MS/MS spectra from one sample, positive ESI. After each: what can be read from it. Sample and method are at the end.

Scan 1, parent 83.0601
ions = [(42.0338, 1000, "C2H4N+"), (83.0605, 132, "C4H7N2+ precursor")]
ID: The ion is C4H7N2+. A better scan would help confirm this. (p = 0.98). Retention 9.8 min. Energy setting: 50.

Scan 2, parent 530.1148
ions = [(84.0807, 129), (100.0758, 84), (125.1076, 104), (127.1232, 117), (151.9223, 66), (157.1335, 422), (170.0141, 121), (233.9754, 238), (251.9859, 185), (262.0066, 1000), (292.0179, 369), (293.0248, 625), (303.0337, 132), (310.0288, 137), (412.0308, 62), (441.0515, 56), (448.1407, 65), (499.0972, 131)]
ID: By mass alone: 157.1335 C8H17N2O+, 127.1232 C7H15N2+, 125.1076 C7H13N2+, 100.0758 C5H10NO+, 84.0807 C5H10N+. Formula: undetermined. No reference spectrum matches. Retention 9.8 min. Energy setting: 50.

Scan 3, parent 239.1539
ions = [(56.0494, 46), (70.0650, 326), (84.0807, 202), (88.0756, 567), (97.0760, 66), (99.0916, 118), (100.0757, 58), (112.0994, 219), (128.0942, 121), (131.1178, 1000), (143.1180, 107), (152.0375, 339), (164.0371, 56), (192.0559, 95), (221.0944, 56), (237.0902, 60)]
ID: By mass alone: 131.1178 C6H15N2O+, 88.0756 C4H10NO+. Formula: undetermined. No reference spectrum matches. The spectrum may be mixed. Retention 9.8 min. Energy setting: 50.

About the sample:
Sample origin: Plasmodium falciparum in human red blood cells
MS platform: Thermo Orbitrap Exploris 240
Material: red blood cells
Dose: 41 µM
Time: 12 h
Strain: PfD7-GFP
Health: infected
Sample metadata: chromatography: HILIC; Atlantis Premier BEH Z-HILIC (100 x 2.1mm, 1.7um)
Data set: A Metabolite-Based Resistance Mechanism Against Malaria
